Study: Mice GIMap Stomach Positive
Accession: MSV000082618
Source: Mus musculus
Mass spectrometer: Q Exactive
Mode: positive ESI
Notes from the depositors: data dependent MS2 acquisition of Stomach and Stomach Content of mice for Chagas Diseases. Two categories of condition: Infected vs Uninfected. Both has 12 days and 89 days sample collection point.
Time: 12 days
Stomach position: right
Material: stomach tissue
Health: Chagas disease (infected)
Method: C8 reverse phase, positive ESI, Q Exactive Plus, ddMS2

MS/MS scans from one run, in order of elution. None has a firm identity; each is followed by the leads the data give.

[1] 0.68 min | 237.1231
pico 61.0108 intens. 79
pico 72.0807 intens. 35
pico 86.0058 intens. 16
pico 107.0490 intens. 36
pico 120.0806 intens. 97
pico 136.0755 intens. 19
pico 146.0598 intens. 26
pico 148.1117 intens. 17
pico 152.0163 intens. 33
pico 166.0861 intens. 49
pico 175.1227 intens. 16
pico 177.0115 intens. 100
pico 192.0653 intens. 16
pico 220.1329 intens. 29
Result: C12H17N2O3+; most likely C12H16N2O3 as [M+H]+. No structure assigned.
Candidates for C12H16N2O3 [M+H]+, with the chance of each: Ala-phe, CC(N)C(=O)NC(Cc1ccccc1)C(=O)O 29%; beta-Ala-Phe, NCCC(=O)NC(Cc1ccccc1)C(=O)O 4%; not listed 67%
Peak formulas, by exact mass: 192.0653 C10H10NO3+ loss of C2H7N; 175.1227 C11H15N2+ loss of CH2O3; 166.0861 C9H12NO2+ loss of C3H5NO; 148.1117 C10H14N+ loss of C2H3NO3; 146.0598 C9H8NO+ loss of C3H9NO2; 136.0755 C8H10NO+ loss of C4H7NO2; 120.0806 C8H10N+ loss of C4H7NO3; 107.0490 C7H7O+ loss of C5H10N2O2; 72.0807 C4H10N+ loss of C8H7NO3

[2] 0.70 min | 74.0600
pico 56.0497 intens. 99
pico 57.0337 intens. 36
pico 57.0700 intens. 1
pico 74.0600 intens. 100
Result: Tentatively Aminoacetone, CC(=O)CN (C3H7NO, [M+H]+).
Candidates for C3H7NO [M+H]+, with the chance of each: Aminoacetone, CC(=O)CN 52%; not listed 48%
Peak formulas, by exact mass: 74.0600 C3H8NO+ (precursor); 57.0337 C3H5O+ loss of NH3; 56.0497 C3H6N+ loss of H2O

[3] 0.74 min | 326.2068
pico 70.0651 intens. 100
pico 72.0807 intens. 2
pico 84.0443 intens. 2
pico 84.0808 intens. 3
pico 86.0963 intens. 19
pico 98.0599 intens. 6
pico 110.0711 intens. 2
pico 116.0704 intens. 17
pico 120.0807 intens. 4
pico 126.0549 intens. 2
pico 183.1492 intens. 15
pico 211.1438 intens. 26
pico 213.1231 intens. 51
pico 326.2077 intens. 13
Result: [M+H]+ of C16H27N3O4; a weak lead is Ile-Pro-Pro, CCC(C)C(N)C(=O)N1CCCC1C(=O)N1CCCC1C(=O)O or something close to it.
Candidates for C16H27N3O4 [M+H]+, with the chance of each: Ile-Pro-Pro, CCC(C)C(N)C(=O)N1CCCC1C(=O)N1CCCC1C(=O)O 57%; Leu-Pro-Pro, CC(C)CC(N)C(=O)N1CCCC1C(=O)N1CCCC1C(=O)O 13%; not listed 30%
Peak formulas, by exact mass: 326.2077 C16H28N3O4+ (precursor); 213.1231 C10H17N2O3+ loss of C6H11NO; 211.1438 C11H19N2O2+ loss of C5H9NO2; 183.1492 C10H19N2O+ loss of C6H9NO3; 116.0704 C5H10NO2+; 98.0599 C5H8NO+; 86.0963 C5H12N+; 70.0651 C4H8N+

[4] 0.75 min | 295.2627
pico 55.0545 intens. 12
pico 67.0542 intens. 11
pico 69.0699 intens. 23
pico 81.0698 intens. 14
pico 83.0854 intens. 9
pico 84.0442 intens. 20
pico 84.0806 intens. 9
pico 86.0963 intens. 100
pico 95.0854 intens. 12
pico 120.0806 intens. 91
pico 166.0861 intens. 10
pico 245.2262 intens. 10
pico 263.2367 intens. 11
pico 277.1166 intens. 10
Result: Neutral losses: CH4O to 263.2367. Fragments with one fitting formula: 95.0854 C7H11+, 86.0963 C5H12N+, 84.0806 C5H10N+, 84.0442 C4H6NO+, 83.0854 C6H11+, 81.0698 C6H9+, 69.0699 C5H9+, 67.0542 C5H7+, 55.0545 C4H7+.

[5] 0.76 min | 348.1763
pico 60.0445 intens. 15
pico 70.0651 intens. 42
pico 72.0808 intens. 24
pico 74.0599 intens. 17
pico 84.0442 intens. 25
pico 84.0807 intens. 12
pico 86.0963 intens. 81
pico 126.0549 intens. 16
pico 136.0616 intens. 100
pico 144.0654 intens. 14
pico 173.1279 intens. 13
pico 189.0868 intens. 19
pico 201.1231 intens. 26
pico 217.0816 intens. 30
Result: C14H26N3O7+; most likely C14H25N3O7 as [M+H]+. No structure assigned.
Peak formulas, by exact mass: 217.0816 C8H13N2O5+ loss of C6H13NO2; 201.1231 C9H17N2O3+ loss of C5H9NO4; 189.0868 C7H13N2O4+ loss of C7H13NO3; 173.1279 C8H17N2O2+ loss of C6H9NO5; 144.0654 C6H10NO3+; 126.0549 C6H8NO2+; 86.0963 C5H12N+; 84.0807 C5H10N+; 84.0442 C4H6NO+; 74.0599 C3H8NO+; 72.0808 C4H10N+; 70.0651 C4H8N+; 60.0445 C2H6NO+

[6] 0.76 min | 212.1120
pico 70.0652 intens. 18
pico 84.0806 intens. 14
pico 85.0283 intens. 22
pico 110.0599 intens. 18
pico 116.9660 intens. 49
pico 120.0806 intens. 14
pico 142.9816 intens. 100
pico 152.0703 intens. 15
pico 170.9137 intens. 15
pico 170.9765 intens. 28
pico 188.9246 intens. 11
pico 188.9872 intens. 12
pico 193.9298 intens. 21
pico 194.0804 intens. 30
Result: Best ion formula, uncertain: C7H18NO6+. Some main peaks are unassigned, so the spectrum may be mixed.

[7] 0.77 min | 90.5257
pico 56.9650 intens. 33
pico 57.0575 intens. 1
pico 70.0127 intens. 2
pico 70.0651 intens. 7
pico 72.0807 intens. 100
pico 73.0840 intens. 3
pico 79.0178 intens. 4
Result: Unknown.

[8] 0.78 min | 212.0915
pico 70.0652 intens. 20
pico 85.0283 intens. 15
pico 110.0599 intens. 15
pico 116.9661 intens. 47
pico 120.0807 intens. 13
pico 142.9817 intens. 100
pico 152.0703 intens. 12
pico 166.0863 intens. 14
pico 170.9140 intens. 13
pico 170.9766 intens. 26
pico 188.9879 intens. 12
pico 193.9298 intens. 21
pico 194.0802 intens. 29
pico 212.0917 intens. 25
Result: Ion formula C10H14NO4+; adduct and structure open. A better scan would help confirm this. Some main peaks are unassigned, so the spectrum may be mixed.

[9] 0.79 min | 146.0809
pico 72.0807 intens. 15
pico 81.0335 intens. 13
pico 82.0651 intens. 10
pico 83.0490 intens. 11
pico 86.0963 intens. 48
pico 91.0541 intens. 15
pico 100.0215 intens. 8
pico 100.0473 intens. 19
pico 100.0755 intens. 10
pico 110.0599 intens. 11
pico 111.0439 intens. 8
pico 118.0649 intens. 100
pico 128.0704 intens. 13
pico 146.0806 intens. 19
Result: Best ion formula, uncertain: C6H12NO3+.

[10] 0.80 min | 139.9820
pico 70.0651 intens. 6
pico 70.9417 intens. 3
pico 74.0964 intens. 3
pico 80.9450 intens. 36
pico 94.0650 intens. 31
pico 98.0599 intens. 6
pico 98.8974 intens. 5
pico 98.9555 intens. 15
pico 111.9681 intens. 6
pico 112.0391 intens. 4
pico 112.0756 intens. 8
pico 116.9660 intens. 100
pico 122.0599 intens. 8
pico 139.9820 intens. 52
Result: Likely inorganic or metal-containing ion.

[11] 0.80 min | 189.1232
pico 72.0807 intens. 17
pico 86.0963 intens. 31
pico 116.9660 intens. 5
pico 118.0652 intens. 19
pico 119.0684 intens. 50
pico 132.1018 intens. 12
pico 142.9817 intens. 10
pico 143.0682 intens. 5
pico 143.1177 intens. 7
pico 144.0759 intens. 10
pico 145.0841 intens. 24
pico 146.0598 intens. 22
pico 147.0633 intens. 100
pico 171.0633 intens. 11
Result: Ion formula C8H17N2O3+; adduct and structure open. Some main peaks are unassigned, so the spectrum may be mixed.

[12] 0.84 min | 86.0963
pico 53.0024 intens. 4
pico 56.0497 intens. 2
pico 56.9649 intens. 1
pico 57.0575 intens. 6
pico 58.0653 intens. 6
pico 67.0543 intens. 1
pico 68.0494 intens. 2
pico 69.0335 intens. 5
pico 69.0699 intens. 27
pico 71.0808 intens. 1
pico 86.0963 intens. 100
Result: C5H12N+; most likely C5H11N as [M+H]+. No structure assigned.
Candidates for C5H11N [M+H]+, with the chance of each: pentan-2-imine, CCCC(C)=N 7%; Piperidine, C1CCNCC1 7%; not listed 86%
Peak formulas, by exact mass: 86.0963 C5H12N+ (precursor); 69.0699 C5H9+ loss of NH3; 58.0653 C3H8N+ loss of C2H4; 56.0497 C3H6N+ loss of C2H6

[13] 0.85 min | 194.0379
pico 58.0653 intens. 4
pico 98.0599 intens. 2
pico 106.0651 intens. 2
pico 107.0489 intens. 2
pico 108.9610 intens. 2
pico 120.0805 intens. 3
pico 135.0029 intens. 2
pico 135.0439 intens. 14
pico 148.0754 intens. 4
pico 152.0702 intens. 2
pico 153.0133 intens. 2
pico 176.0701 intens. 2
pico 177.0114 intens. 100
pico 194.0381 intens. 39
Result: Likely iron adduct ion: FeC9H14O+.

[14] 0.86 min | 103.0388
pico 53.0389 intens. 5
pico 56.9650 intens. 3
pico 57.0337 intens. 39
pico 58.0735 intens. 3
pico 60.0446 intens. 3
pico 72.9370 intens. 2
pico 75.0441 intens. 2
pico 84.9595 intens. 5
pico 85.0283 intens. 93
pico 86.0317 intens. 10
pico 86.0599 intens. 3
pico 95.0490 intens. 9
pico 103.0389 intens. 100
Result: Best ion formula, uncertain: C4H7O3+.
Peak formulas, by exact mass: 103.0389 C4H7O3+ (precursor); 85.0283 C4H5O2+ loss of H2O; 57.0337 C3H5O+ loss of CH2O2

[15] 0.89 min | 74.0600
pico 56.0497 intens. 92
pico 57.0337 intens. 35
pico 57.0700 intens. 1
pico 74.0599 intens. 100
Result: Tentatively Aminoacetone, CC(=O)CN (C3H7NO, [M+H]+).
Candidates for C3H7NO [M+H]+, with the chance of each: Aminoacetone, CC(=O)CN 52%; not listed 48%
Peak formulas, by exact mass: 74.0599 C3H8NO+ (precursor); 57.0337 C3H5O+ loss of NH3; 56.0497 C3H6N+ loss of H2O

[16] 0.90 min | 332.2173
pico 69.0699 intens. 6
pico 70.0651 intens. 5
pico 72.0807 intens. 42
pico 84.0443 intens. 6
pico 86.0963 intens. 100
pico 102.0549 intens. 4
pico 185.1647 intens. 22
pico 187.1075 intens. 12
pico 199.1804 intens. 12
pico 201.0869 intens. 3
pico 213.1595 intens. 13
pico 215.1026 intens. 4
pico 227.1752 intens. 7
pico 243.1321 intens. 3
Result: C15H30N3O5+; most likely C15H29N3O5 as [M+H]+. No structure assigned.
Candidates for C15H29N3O5 [M+H]+, with the chance of each: Ile-Ile-Ser, CCC(C)C(N)C(=O)NC(C(=O)NC(CO)C(=O)O)C(C)CC 9%; Ile-Leu-Ser, CCC(C)C(N)C(=O)NC(CC(C)C)C(=O)NC(CO)C(=O)O 8%; Leu-Ile-Ser, CCC(C)C(NC(=O)C(N)CC(C)C)C(=O)NC(CO)C(=O)O 7%; Leu-Leu-Ser, CC(C)CC(N)C(=O)NC(CC(C)C)C(=O)NC(CO)C(=O)O 5%; not listed 71%
Peak formulas, by exact mass: 227.1752 C12H23N2O2+ loss of C3H7NO3; 215.1026 C9H15N2O4+ loss of C6H15NO; 213.1595 C11H21N2O2+ loss of C4H9NO3; 199.1804 C11H23N2O+ loss of C4H7NO4; 187.1075 C8H15N2O3+ loss of C7H15NO2; 185.1647 C10H21N2O+ loss of C5H9NO4; 102.0549 C4H8NO2+; 86.0963 C5H12N+; 84.0443 C4H6NO+; 72.0807 C4H10N+; 70.0651 C4H8N+; 69.0699 C5H9+

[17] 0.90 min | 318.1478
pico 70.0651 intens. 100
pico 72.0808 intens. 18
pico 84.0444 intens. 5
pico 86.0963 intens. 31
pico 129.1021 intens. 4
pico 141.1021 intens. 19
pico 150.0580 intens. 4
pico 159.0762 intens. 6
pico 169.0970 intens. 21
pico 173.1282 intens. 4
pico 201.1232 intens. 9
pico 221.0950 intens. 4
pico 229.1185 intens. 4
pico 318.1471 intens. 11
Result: [M+H]+ of C13H23N3O4S; a weak lead is Pro-Ala-Met, CSCCC(NC(=O)C(C)NC(=O)C1CCCN1)C(=O)O or something close to it.
Candidates for C13H23N3O4S [M+H]+, with the chance of each: Pro-Ala-Met, CSCCC(NC(=O)C(C)NC(=O)C1CCCN1)C(=O)O 53%; not listed 47%
Peak formulas, by exact mass: 318.1471 C13H24N3O4S+ (precursor); 229.1185 C10H17N2O4+ loss of C3H7NS; 201.1232 C9H17N2O3+ loss of C4H7NOS; 173.1282 C8H17N2O2+ loss of C5H7NO2S; 169.0970 C8H13N2O2+ loss of C5H11NO2S; 159.0762 C6H11N2O3+ loss of C7H13NOS; 141.1021 C7H13N2O+ loss of C6H11NO3S; 129.1021 C6H13N2O+ loss of C7H11NO3S; 86.0963 C5H12N+; 84.0444 C4H6NO+; 72.0808 C4H10N+; 70.0651 C4H8N+

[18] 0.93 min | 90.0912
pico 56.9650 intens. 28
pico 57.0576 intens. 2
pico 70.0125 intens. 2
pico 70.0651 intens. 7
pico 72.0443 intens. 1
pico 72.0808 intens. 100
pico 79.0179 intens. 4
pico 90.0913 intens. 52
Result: [M+H]+ of C4H11NO; a weak lead is Dimethylethanolamine, CN(C)CCO or something close to it. Class: Organonitrogen compounds.
Candidates for C4H11NO [M+H]+, with the chance of each: Dimethylethanolamine, CN(C)CCO 49%; not listed 51%
Peak formulas, by exact mass: 90.0913 C4H12NO+ (precursor); 72.0808 C4H10N+ loss of H2O

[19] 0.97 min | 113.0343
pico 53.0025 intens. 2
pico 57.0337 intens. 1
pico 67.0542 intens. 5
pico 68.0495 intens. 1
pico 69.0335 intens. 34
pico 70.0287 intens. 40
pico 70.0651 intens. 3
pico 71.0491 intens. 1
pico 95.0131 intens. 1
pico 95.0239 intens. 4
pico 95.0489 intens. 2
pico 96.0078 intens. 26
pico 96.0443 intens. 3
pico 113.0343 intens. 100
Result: [M+H]+ of C4H4N2O2; a weak lead is Uracil, O=c1cc[nH]c(=O)[nH]1 or something close to it.
Candidates for C4H4N2O2 [M+H]+, with the chance of each: Uracil, O=c1cc[nH]c(=O)[nH]1 40%; not listed 60%
Peak formulas, by exact mass: 113.0343 C4H5N2O2+ (precursor); 96.0078 C4H2NO2+ loss of NH3; 95.0239 C4H3N2O+ loss of H2O; 70.0287 C3H4NO+ loss of HNCO; 53.0025 C3HO+ loss of CH4N2O

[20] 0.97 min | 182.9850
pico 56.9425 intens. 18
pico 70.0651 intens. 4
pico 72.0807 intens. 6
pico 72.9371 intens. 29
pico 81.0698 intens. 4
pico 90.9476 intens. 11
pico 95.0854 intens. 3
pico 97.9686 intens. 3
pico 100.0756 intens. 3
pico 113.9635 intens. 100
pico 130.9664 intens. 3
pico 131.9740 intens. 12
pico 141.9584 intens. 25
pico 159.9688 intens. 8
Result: Likely inorganic or metal-containing ion.

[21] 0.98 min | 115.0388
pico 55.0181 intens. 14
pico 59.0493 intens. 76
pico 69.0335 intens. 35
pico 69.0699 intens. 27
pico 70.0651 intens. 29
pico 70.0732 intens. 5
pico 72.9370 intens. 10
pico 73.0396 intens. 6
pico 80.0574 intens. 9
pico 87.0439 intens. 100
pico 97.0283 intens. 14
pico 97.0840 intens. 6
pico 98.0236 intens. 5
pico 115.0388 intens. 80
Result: Neutral losses: H2O to 97.0283, CO to 87.0439, CH2O2 to 69.0335, C2H4O2 to 55.0181. Fragments with one fitting formula: 97.0283 C5H5O2+, 87.0439 C4H7O2+, 73.0396 C2H5N2O+, 69.0335 C4H5O+, 59.0493 C3H7O+, 55.0181 C3H3O+.

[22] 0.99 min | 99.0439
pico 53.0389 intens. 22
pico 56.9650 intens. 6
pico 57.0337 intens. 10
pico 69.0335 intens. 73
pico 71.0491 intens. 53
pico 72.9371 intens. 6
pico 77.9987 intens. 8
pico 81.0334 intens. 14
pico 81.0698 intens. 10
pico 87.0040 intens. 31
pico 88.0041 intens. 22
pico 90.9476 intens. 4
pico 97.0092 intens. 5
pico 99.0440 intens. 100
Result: Best ion formula, uncertain: C5H7O2+.
Candidates, with the chance of each: 4-methylfuran-3-one, CC1=COCC1=O as [M+H]+ 6%; Levulinic acid, CC(=O)CCC(=O)O as [M+H-H2O]+ 4%; not listed 90%
Peak formulas, by exact mass: 99.0440 C5H7O2+ (precursor); 81.0334 C5H5O+ loss of H2O; 71.0491 C4H7O+ loss of CO; 69.0335 C4H5O+ loss of CH2O; 57.0337 C3H5O+ loss of C2H2O; 53.0389 C4H5+ loss of CH2O2

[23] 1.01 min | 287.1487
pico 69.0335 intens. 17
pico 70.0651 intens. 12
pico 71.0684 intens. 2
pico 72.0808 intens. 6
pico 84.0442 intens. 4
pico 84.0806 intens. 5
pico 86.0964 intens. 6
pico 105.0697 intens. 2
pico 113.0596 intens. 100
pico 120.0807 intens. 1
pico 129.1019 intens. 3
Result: Fragments with one fitting formula: 113.0596 C6H9O2+, 86.0964 C5H12N+, 72.0808 C4H10N+, 70.0651 C4H8N+, 69.0335 C4H5O+.

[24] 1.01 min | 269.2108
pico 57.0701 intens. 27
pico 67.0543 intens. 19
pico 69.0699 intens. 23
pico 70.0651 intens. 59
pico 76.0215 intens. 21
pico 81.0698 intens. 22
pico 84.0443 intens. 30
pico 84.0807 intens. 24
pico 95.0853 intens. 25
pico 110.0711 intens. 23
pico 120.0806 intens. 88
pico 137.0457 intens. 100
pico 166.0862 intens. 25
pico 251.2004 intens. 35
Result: Neutral losses: H2O to 251.2004. Fragments with one fitting formula: 95.0853 C7H11+, 81.0698 C6H9+, 69.0699 C5H9+, 67.0543 C5H7+, 57.0701 C4H9+.

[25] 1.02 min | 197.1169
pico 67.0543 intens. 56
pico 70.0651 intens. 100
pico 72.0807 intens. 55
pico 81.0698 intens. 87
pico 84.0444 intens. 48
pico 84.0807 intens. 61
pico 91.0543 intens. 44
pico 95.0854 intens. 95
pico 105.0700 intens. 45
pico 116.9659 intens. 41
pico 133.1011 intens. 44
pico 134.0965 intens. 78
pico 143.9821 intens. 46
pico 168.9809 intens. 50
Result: Neutral losses: CH2O2 + H2O to 133.1011. Fragments with one fitting formula: 134.0965 C9H12N+, 133.1011 C10H13+, 105.0700 C8H9+, 95.0854 C7H11+, 91.0543 C7H7+, 81.0698 C6H9+, 72.0807 C4H10N+, 67.0543 C5H7+.

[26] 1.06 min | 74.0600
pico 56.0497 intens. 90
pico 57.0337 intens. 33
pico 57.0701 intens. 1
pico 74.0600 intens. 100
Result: Tentatively Aminoacetone, CC(=O)CN (C3H7NO, [M+H]+).
Candidates for C3H7NO [M+H]+, with the chance of each: Aminoacetone, CC(=O)CN 52%; not listed 48%
Peak formulas, by exact mass: 74.0600 C3H8NO+ (precursor); 57.0337 C3H5O+ loss of NH3; 56.0497 C3H6N+ loss of H2O

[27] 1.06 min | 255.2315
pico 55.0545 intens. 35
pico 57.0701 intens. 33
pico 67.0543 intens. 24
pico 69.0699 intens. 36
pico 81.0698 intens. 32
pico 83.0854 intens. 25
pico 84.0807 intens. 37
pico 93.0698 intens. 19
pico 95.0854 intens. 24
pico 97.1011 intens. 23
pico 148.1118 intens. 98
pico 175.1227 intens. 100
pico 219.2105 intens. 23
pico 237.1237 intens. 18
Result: Neutral losses: 2 H2O to 219.2105. Fragments with one fitting formula: 97.1011 C7H13+, 95.0854 C7H11+, 83.0854 C6H11+, 81.0698 C6H9+, 69.0699 C5H9+, 67.0543 C5H7+, 57.0701 C4H9+, 55.0545 C4H7+.

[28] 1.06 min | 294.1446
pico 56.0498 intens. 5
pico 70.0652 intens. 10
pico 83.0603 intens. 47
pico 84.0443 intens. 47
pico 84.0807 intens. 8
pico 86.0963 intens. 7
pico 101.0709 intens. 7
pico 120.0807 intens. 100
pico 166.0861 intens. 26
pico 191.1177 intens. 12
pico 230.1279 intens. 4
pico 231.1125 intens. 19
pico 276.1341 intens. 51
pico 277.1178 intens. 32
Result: [M+H]+ of C14H19N3O4; a weak lead is Gln-Phe, NC(=O)CCC(N)C(=O)NC(Cc1ccccc1)C(=O)O or something close to it. Class: Carboxylic acids and derivatives.
Candidates for C14H19N3O4 [M+H]+, with the chance of each: Gln-Phe, NC(=O)CCC(N)C(=O)NC(Cc1ccccc1)C(=O)O 69%; not listed 31%
Peak formulas, by exact mass: 277.1178 C14H17N2O4+ loss of NH3; 276.1341 C14H18N3O3+ loss of H2O; 231.1125 C13H15N2O2+ loss of CH5NO2; 230.1279 C13H16N3O+ loss of CH2O2 + H2O; 191.1177 C11H15N2O+ loss of C3H5NO3; 166.0861 C9H12NO2+ loss of C5H8N2O2; 120.0807 C8H10N+ loss of C6H10N2O4; 101.0709 C4H9N2O+ loss of C10H11NO3; 86.0963 C5H12N+; 84.0807 C5H10N+; 84.0443 C4H6NO+; 83.0603 C4H7N2+; 70.0652 C4H8N+; 56.0498 C3H6N+

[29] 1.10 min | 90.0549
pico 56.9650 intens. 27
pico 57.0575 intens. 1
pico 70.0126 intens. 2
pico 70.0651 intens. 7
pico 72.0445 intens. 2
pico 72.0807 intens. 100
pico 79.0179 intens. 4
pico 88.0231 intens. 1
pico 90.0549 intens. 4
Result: Ion formula C3H8NO2+; adduct and structure open. Some main peaks are unassigned, so the spectrum may be mixed.
